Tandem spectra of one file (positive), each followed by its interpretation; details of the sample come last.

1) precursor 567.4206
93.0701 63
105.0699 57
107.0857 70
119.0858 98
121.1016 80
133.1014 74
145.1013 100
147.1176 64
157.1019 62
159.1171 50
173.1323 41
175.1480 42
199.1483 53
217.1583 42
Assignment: Likely formula C40H54O2 ([M+H]+, ion C40H55O2+). Class: Prenol lipids. Estimated probability 0.83. RT = 172 s CE 30.
Assigned peaks: 217.1583 C15H21O+ | 199.1483 C15H19+ | 175.1480 C13H19+ | 173.1323 C13H17+ | 159.1171 C12H15+ | 157.1019 C12H13+ | 147.1176 C11H15+ | 145.1013 C11H13+ | 133.1014 C10H13+ | 119.0858 C9H11+ | 107.0857 C8H11+ | 105.0699 C8H9+ | 93.0701 C7H9+

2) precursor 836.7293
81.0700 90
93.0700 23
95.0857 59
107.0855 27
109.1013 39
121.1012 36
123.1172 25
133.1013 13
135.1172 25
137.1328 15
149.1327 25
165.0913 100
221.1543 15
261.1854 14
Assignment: By mass alone: 165.0913 C10H13O2+, 149.1327 C11H17+, 137.1328 C10H17+, 135.1172 C10H15+, 133.1013 C10H13+, 123.1172 C9H15+, 109.1013 C8H13+, 107.0855 C8H11+, 95.0857 C7H11+, 93.0700 C7H9+, 81.0700 C6H9+. RT = 626 s CE 30.

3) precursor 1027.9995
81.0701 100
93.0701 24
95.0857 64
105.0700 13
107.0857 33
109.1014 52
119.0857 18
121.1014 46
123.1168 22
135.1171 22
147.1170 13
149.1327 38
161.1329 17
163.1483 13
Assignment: By mass alone: 163.1483 C12H19+, 161.1329 C12H17+, 149.1327 C11H17+, 147.1170 C11H15+, 135.1171 C10H15+, 123.1168 C9H15+, 119.0857 C9H11+, 109.1014 C8H13+, 107.0857 C8H11+, 105.0700 C8H9+, 95.0857 C7H11+, 93.0701 C7H9+, 81.0701 C6H9+. RT = 736 s CE 30.

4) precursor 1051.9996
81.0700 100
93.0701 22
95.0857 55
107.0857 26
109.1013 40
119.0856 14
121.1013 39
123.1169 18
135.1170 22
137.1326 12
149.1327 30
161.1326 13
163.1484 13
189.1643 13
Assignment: By mass alone: 163.1484 C12H19+, 161.1326 C12H17+, 149.1327 C11H17+, 137.1326 C10H17+, 135.1170 C10H15+, 123.1169 C9H15+, 119.0856 C9H11+, 109.1013 C8H13+, 107.0857 C8H11+, 95.0857 C7H11+, 93.0701 C7H9+, 81.0700 C6H9+. RT = 731 s CE 30.

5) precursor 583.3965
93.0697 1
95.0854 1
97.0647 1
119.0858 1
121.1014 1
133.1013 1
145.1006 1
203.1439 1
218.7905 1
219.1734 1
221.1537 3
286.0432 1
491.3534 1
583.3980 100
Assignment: By mass alone: 133.1013 C10H13+, 119.0858 C9H11+, 97.0647 C6H9O+, 95.0854 C7H11+, 93.0697 C7H9+. RT = 203 s CE 30.

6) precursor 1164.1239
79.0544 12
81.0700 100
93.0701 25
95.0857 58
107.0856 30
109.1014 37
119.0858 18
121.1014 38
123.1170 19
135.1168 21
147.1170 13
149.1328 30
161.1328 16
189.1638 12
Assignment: By mass alone: 161.1328 C12H17+, 149.1328 C11H17+, 147.1170 C11H15+, 135.1168 C10H15+, 123.1170 C9H15+, 119.0858 C9H11+, 109.1014 C8H13+, 107.0856 C8H11+, 95.0857 C7H11+, 93.0701 C7H9+, 81.0700 C6H9+, 79.0544 C6H7+. RT = 744 s CE 30.

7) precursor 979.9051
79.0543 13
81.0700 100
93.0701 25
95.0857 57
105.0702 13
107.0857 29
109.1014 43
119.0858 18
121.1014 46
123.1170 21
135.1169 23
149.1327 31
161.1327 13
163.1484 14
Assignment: By mass alone: 163.1484 C12H19+, 161.1327 C12H17+, 149.1327 C11H17+, 135.1169 C10H15+, 123.1170 C9H15+, 119.0858 C9H11+, 109.1014 C8H13+, 107.0857 C8H11+, 105.0702 C8H9+, 95.0857 C7H11+, 93.0701 C7H9+, 81.0700 C6H9+, 79.0543 C6H7+. RT = 703 s CE 30.

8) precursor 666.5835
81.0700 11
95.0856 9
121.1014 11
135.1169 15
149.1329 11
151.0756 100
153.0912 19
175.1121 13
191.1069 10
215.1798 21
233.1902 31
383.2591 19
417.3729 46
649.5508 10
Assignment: Likely formula C44H72O3 ([M+NH4]+, ion C44H76NO3+). Estimated probability 0.84. RT = 514 s CE 30.
Assigned peaks: 417.3729 C28H49O2+ | 383.2591 C25H35O3+ | 233.1902 C16H25O+ | 215.1798 C16H23+ | 191.1069 C12H15O2+ | 175.1121 C12H15O+ | 153.0912 C9H13O2+ | 151.0756 C9H11O2+ | 149.1329 C11H17+ | 135.1169 C10H15+ | 95.0856 C7H11+ | 81.0700 C6H9+
Candidates for C44H72O3 [M+NH4]+, with the chance of each: 17% CCC=CCC=CCC=CCCCCCC(=O)Oc1cc2c(c(C)c1C)OC(C)(CCCC(C)CCCC(C)CCCC(C)C)CC2 (in silico) | 83% something else

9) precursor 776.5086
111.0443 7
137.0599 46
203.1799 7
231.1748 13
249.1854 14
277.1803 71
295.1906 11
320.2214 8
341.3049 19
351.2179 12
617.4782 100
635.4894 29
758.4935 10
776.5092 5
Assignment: Tentative composition C40H75NO11P+. Estimated probability 0.77. RT = 197 s CE 30.
Assigned peaks: 776.5092 C40H75NO11P+ (precursor) | 635.4894 C38H67O7+ | 617.4782 C38H65O6+ | 351.2179 C20H31O5+ | 341.3049 C21H41O3+ | 295.1906 C17H27O4+ | 277.1803 C17H25O3+ | 249.1854 C16H25O2+ | 231.1748 C16H23O+ | 203.1799 C15H23+ | 137.0599 C8H9O2+ | 111.0443 C6H7O2+

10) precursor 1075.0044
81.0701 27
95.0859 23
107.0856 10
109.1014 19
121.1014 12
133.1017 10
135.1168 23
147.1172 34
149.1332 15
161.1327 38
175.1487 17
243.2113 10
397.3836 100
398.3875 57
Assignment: By mass alone: 161.1327 C12H17+, 147.1172 C11H15+, 135.1168 C10H15+, 133.1017 C10H13+, 109.1014 C8H13+, 107.0856 C8H11+, 95.0859 C7H11+, 81.0701 C6H9+. RT = 645 s CE 30.

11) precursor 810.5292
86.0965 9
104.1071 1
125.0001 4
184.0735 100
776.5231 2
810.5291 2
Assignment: Likely formula C44H76NO10P ([M+H]+, ion C44H77NO10P+). Class: Glycerophospholipids. Estimated probability 0.89. RT = 179 s CE 30.
Assigned peaks: 810.5291 C44H77NO10P+ (precursor) | 184.0735 C5H15NO4P+ | 125.0001 C2H6O4P+ | 86.0965 C5H12N+
Candidates, with the chance of each: 4% CCCCCCCCCCCCCCCC(=O)OCC(COP(=O)([O-])OCC[N+](C)(C)C)OC(=O)CCCC=CCC1C=CC(=O)C1=CC1OC1CCCCC as [M+H]+ | 3% CCCCCC=CC=CC(=O)CCCCCCCC(=O)OC(COC(=O)CCCCCCCCc1oc(CCC)c(C)c1C)COP(=O)(O)OCC[N+](C)(C)C as [M+H]+ | 3% CCC=CCC(O)C=CC=CCCCCCCCC(=O)OC(COC(=O)CCCCCCCCc1oc(CCC)c(C)c1C)COP(=O)(O)OCC[N+](C)(C)C as [M+H]+ | 3% CCC=CCC(O)C=CC=CCCCCCCCC(=O)OCC(COP(=O)(O)OCC[N+](C)(C)C)OC(=O)CCCCCCCCc1oc(CCC)c(C)c1C as [M+H]+ | 87% something else

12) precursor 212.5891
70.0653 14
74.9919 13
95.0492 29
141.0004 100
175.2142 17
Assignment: No annotation. The spectrum may be mixed. RT = 277 s CE 30.

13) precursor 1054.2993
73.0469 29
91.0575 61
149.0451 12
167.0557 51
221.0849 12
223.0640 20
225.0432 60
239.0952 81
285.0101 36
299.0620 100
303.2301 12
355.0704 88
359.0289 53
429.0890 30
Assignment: Reads as siloxane background ion. Estimated probability 0.95. The spectrum may be mixed. RT = 722 s CE 30.

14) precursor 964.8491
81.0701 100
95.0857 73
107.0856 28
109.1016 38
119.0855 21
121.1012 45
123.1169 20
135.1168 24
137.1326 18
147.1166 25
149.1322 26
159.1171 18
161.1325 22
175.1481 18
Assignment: By mass alone: 161.1325 C12H17+, 159.1171 C12H15+, 147.1166 C11H15+, 137.1326 C10H17+, 135.1168 C10H15+, 123.1169 C9H15+, 119.0855 C9H11+, 109.1016 C8H13+, 107.0856 C8H11+, 95.0857 C7H11+, 81.0701 C6H9+. RT = 583 s CE 30.

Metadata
Species: Arabidopsis thaliana
Mass spectrometer: Thermo Q Exactive HF hybrid Orbitrap
Run details: material: plant tissue; method: lipidomics, CSH C18, positive mode
Dataset: Arabidopsis Nit1 knockout metabolomics
